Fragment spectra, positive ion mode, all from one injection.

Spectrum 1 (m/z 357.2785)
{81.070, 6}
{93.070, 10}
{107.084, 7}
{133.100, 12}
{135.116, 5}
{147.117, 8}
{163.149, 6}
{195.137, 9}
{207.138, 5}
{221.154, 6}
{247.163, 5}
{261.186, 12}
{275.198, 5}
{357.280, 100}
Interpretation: Composition C24H37O2+; not identified further. Eluted at 706 s.

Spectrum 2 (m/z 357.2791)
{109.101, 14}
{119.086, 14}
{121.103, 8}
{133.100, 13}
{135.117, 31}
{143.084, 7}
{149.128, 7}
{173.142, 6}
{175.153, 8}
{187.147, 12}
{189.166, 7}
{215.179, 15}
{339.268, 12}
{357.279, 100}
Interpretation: Composition C24H37O2+; not identified further. Eluted at 707 s.

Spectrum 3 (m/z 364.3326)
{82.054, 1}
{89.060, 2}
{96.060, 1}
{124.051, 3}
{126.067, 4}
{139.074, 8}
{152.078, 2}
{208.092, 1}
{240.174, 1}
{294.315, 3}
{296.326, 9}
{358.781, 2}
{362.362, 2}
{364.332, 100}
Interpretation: By mass alone: 124.051 C5H6N3O+, 89.060 C4H9O2+. Often a marker: 89.060 (polyethylene glycol unit); isomers are possible. Eluted at 708 s.

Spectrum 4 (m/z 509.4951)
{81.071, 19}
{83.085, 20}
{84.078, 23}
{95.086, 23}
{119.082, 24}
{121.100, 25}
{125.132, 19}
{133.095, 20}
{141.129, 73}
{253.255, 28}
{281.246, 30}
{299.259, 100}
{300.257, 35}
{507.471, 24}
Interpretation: By mass alone: 125.132 C9H17+, 119.082 C4H11N2O2+, 95.086 C7H11+, 83.085 C6H11+. Eluted at 709 s.

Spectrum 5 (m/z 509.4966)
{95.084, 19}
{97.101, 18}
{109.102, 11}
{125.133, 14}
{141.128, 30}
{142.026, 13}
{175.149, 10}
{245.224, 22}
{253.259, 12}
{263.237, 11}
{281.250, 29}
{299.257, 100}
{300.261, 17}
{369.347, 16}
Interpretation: By mass alone: 141.128 C9H17O+, 109.102 C8H13+, 97.101 C7H13+. Eluted at 711 s.

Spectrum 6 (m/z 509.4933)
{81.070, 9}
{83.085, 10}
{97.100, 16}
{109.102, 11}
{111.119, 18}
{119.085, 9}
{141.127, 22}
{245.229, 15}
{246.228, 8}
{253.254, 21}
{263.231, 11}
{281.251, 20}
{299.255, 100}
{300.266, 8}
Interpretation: By mass alone: 119.085 C9H11+. Eluted at 712 s.

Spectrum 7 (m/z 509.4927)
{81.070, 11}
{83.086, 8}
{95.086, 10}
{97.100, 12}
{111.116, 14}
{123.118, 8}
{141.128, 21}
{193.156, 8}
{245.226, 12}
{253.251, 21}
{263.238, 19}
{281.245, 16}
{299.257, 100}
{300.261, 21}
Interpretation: Candidate ion formulas, none certain: C33H65O3+, score 0.43. By mass alone: 141.128 C9H17O+, 95.086 C7H11+, 83.086 C6H11+. Eluted at 713 s.

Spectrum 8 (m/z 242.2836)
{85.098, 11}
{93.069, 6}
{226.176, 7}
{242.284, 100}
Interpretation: Composition C16H36N+; not identified further. This scan alone may not settle the call. Eluted at 716 s.

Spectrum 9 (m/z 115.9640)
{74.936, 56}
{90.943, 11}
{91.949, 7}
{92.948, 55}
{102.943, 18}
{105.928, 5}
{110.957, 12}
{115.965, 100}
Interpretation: Reads as inorganic or metal-containing ion. (p = 0.80). Eluted at 764 s.

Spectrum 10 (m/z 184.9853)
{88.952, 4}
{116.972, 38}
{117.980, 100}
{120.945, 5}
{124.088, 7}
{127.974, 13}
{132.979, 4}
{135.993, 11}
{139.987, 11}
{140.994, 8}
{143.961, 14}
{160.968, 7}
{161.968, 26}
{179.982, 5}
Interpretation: Reads as inorganic or metal-containing ion. (p = 0.80). Eluted at 764 s.

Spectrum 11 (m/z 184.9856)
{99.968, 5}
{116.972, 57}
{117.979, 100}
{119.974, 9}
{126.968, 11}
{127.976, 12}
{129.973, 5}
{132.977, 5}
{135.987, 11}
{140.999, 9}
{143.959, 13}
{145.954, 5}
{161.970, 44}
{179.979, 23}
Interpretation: Reads as inorganic or metal-containing ion. (p = 0.80). Eluted at 765 s.

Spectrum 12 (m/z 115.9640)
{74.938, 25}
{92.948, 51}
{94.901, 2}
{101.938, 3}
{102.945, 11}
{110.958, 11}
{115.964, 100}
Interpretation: Reads as inorganic or metal-containing ion. (p = 0.80). Eluted at 765 s.

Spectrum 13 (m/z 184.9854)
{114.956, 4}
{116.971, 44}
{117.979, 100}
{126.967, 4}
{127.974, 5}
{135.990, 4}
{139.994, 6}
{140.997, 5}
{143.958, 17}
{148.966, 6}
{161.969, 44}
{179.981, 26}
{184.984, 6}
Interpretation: Reads as inorganic or metal-containing ion. (p = 0.80). Eluted at 766 s.

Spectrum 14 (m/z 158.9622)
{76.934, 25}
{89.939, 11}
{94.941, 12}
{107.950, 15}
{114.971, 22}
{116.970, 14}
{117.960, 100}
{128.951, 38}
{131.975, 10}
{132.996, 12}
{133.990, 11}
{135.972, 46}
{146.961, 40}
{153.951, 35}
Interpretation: Reads as inorganic or metal-containing ion. (p = 0.80). Eluted at 766 s.

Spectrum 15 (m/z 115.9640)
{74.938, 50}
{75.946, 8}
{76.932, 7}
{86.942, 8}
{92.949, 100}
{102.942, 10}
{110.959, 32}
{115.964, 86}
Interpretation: Reads as inorganic or metal-containing ion. (p = 0.80). Eluted at 766 s.

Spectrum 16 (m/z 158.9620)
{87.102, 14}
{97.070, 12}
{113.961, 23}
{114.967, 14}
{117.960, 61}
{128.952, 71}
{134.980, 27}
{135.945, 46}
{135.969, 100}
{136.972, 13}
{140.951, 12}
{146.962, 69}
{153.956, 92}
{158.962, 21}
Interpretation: Reads as inorganic or metal-containing ion. (p = 0.80). Eluted at 768 s.

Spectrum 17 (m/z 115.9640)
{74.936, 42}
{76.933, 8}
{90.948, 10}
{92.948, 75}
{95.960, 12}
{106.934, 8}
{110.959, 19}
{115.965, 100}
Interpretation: Reads as inorganic or metal-containing ion. (p = 0.80). Eluted at 769 s.

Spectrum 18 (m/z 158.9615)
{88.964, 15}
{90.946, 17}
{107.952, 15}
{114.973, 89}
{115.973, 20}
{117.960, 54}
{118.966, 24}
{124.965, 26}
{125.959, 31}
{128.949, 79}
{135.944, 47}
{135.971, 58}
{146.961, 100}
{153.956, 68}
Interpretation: Reads as inorganic or metal-containing ion. (p = 0.80). Eluted at 770 s.

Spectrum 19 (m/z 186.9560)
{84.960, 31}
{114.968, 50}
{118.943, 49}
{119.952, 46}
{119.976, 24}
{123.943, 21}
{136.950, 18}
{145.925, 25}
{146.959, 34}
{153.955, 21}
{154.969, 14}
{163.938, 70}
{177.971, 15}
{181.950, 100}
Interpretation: Reads as inorganic or metal-containing ion. (p = 0.80). Eluted at 772 s.

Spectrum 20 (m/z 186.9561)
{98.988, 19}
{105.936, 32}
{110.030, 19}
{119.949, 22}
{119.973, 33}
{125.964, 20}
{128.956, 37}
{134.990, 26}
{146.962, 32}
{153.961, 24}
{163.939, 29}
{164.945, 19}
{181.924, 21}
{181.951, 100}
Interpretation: Reads as inorganic or metal-containing ion. (p = 0.65). Eluted at 773 s.

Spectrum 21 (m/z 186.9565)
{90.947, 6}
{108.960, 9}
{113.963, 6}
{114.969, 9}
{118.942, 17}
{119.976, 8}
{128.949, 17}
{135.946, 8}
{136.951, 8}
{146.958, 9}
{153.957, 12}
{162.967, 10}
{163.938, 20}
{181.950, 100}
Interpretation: Reads as inorganic or metal-containing ion. (p = 0.80). Eluted at 773 s.

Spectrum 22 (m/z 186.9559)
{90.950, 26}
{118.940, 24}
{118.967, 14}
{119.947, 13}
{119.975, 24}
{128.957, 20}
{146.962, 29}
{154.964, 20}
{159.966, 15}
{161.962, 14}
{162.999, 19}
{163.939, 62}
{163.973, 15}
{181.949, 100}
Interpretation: Reads as inorganic or metal-containing ion. (p = 0.80). Eluted at 774 s.

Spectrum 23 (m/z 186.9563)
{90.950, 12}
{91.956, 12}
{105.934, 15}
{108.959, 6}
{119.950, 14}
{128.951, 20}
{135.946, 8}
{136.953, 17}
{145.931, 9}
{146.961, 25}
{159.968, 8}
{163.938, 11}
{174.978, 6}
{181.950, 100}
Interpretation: Reads as inorganic or metal-containing ion. (p = 0.65). Eluted at 775 s.

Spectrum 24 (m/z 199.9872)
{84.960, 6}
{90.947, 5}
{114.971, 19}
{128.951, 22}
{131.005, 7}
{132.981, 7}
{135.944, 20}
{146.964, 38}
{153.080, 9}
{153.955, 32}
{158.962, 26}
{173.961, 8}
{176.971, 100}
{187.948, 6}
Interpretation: Reads as inorganic or metal-containing ion. (p = 0.80). Eluted at 777 s.

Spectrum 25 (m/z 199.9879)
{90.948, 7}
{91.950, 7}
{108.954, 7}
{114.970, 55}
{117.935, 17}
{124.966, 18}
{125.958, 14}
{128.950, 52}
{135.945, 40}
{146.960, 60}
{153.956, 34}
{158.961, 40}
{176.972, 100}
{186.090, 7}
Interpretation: Reads as inorganic or metal-containing ion. (p = 0.80). Eluted at 777 s.

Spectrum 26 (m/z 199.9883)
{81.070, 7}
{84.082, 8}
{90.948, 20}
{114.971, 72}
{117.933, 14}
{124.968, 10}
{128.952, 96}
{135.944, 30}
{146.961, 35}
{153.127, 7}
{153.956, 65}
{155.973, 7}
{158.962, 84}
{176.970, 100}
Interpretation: Reads as inorganic or metal-containing ion. (p = 0.80). Eluted at 778 s.

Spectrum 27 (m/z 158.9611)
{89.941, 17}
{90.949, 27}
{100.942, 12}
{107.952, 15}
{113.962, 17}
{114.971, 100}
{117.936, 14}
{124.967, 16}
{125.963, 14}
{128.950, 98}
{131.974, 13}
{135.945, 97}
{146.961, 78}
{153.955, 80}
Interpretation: Reads as inorganic or metal-containing ion. (p = 0.80). Eluted at 779 s.

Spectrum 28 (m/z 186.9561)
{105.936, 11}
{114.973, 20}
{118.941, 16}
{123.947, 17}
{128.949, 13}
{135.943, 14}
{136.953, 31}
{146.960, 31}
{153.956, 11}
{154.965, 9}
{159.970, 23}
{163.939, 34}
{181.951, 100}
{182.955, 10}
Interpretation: Reads as inorganic or metal-containing ion. (p = 0.80). Eluted at 779 s.

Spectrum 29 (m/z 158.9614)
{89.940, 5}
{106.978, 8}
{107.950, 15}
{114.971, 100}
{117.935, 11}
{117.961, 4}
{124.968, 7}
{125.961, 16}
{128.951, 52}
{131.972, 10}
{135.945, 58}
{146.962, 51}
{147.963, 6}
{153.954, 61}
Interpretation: Reads as inorganic or metal-containing ion. (p = 0.80). Eluted at 780 s.

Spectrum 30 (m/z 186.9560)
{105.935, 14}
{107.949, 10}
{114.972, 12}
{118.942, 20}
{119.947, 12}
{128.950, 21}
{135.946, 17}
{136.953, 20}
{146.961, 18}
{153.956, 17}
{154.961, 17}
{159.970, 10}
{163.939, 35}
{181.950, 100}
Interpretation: Reads as inorganic or metal-containing ion. (p = 0.80). Eluted at 780 s.

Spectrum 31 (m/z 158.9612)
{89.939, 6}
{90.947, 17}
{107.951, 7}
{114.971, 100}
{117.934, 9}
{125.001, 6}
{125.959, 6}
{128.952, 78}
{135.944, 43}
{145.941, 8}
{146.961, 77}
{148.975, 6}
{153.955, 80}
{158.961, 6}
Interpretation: Reads as inorganic or metal-containing ion. (p = 0.80). Eluted at 781 s.

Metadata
Organism or sample type: Homo sapiens
Acquired on: maXis
Preparation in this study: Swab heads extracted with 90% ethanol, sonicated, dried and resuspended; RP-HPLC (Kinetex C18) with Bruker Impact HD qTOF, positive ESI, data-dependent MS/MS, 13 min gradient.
Extract: 90% ethanol
Material: feces (swab extract)
Method: RP C18 LC-MS/MS positive, maXis qTOF
Title: AMG 500 antibiotics 09222016
Keywords: Fecal, American Gut, antibiotic
